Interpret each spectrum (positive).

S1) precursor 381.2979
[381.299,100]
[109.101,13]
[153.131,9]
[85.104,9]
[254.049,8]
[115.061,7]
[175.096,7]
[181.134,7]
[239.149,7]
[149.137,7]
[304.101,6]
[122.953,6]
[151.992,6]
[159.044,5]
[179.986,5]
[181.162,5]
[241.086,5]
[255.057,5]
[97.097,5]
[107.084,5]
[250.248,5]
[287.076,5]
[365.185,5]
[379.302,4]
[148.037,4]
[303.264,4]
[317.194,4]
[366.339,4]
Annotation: Tentative composition C23H41O4+. This scan alone may not settle the call. Observed at 7.8 min.

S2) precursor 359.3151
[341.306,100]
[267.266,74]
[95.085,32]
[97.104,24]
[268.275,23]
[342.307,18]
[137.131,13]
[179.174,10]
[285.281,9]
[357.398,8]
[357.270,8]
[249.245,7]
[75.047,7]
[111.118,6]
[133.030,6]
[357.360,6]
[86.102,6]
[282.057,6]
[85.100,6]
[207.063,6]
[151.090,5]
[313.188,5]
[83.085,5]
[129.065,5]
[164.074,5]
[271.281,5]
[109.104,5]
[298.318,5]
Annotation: The ion is C21H43O4+. This scan alone may not settle the call. Observed at 7.8 min.

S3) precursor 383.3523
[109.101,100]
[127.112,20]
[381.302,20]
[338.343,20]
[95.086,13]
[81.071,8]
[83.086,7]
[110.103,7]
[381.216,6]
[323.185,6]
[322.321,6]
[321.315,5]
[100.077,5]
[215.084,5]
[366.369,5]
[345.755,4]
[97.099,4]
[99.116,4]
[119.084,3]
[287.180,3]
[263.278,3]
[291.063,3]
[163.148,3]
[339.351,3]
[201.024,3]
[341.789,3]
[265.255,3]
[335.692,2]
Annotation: Ion C24H47O3+, likely [M+H]+ of C24H46O3; structure open. Observed at 7.8 min.
Assigned peaks: 321.315: C22H41O+ (C2H6O2 lost); 127.112: C8H15O+; 109.101: C8H13+; 95.086: C7H11+; 83.086: C6H11+; 81.071: C6H9+

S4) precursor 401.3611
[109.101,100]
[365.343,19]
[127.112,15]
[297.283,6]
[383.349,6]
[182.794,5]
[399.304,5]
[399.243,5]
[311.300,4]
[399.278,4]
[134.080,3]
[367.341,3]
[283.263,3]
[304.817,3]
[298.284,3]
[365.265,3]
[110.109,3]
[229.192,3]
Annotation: Tentative composition C24H49O4+. This ion alone may not settle the call. Observed at 7.8 min.
Assigned peaks: 365.343: C24H45O2+ (2 H2O lost); 127.112: C8H15O+; 109.101: C8H13+

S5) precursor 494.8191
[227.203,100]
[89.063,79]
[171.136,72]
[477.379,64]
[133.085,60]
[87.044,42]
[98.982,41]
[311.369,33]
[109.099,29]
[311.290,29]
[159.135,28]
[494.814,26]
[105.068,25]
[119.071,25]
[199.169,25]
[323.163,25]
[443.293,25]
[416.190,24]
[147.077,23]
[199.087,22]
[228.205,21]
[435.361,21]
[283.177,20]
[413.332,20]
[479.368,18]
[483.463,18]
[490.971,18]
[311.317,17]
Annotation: Fragments with one fitting formula: 119.071 C5H11O3+, 87.044 C4H7O2+. Observed at 7.8 min.

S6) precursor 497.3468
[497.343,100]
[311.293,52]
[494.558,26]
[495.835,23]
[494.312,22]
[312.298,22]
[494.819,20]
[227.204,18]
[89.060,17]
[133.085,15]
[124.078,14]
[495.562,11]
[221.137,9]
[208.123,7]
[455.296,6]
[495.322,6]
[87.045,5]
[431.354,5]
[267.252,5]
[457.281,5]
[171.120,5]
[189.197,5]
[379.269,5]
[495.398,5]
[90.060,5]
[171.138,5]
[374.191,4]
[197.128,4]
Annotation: Fragments with one fitting formula: 89.060 C4H9O2+, 87.045 C4H7O2+. Observed at 7.9 min.

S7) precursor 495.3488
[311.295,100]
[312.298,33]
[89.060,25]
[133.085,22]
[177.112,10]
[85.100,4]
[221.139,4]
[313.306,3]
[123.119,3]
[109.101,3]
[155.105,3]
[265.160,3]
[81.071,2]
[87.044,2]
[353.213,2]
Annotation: Tentative composition C32H47O4+. This scan alone may not settle the call. Observed at 7.9 min.
Assigned peaks: 311.295: C20H39O2+

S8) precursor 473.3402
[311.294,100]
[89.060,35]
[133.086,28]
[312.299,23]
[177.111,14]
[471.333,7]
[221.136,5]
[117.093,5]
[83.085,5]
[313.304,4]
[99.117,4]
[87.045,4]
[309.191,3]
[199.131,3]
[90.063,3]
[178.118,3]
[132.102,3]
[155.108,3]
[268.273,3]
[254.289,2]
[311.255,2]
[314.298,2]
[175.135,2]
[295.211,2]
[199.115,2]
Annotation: Tentative composition C28H45N2O4+. This scan alone may not settle the call. Observed at 7.9 min.
Assigned peaks: 311.294: C20H39O2+; 83.085: C6H11+

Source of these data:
Species: Homo sapiens
Acquired on: maXis
Preparation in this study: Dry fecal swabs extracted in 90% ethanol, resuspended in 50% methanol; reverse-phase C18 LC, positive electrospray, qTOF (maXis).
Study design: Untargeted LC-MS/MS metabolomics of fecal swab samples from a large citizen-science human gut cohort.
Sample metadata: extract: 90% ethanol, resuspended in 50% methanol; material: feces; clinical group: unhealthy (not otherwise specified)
Title: AmericanGut3K dataset
